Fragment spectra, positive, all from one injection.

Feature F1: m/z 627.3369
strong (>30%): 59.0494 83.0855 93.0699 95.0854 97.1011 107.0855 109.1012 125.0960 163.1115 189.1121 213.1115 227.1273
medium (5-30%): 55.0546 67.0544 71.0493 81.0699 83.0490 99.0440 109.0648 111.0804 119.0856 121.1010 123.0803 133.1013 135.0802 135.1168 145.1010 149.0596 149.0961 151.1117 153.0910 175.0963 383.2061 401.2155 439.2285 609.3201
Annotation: Formula candidates: C32H51O12+ 0.77. Under C32H51O12+: assigned ions: 401.2155 C20H33O8+, 383.2061 C20H31O7+, 227.1273 C12H19O4+, 213.1115 C11H17O4+, 189.1121 C9H17O4+, 175.0963 C8H15O4+, 163.1115 C11H15O+, 153.0910 C9H13O2+, 151.1117 C10H15O+, 149.0961 C10H13O+, 149.0596 C9H9O2+, 145.1010 C11H13+, 135.1168 C10H15+, 135.0802 C9H11O+, 133.1013 C10H13+, 125.0960 C8H13O+, 123.0803 C8H11O+, 121.1010 C9H13+, 119.0856 C9H11+, 111.0804 C7H11O+, 109.1012 C8H13+, 109.0648 C7H9O+, 107.0855 C8H11+, 99.0440 C5H7O2+, 97.1011 C7H13+, 95.0854 C7H11+, 93.0699 C7H9+, 83.0855 C6H11+, 83.0490 C5H7O+, 81.0699 C6H9+, 71.0493 C4H7O+, 67.0544 C5H7+, 59.0494 C3H7O+, 55.0546 C4H7+. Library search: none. RT 360 s.

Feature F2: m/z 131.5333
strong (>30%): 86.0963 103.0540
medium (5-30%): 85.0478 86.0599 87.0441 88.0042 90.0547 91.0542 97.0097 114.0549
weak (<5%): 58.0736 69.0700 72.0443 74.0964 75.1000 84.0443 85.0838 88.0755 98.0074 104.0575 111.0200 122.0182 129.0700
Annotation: Formula: undetermined. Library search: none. RT 360 s.

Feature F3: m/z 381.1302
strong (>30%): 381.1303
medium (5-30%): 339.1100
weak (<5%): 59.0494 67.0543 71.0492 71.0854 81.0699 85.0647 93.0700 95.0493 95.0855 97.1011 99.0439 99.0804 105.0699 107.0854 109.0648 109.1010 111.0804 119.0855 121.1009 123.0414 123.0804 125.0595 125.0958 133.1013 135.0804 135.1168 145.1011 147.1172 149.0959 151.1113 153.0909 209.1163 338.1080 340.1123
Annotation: Ion formula C20H22NaO6+; adduct and structure open. This ion alone may not settle the call. RT 361 s.

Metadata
Source given for the study: built environment
MS platform: Q Exactive
Sample: setting: research building; surface location: conference_room_table; extract: 50% ethanol; method: C18 positive ESI Q Exactive Plus; material: wood surface swab
Data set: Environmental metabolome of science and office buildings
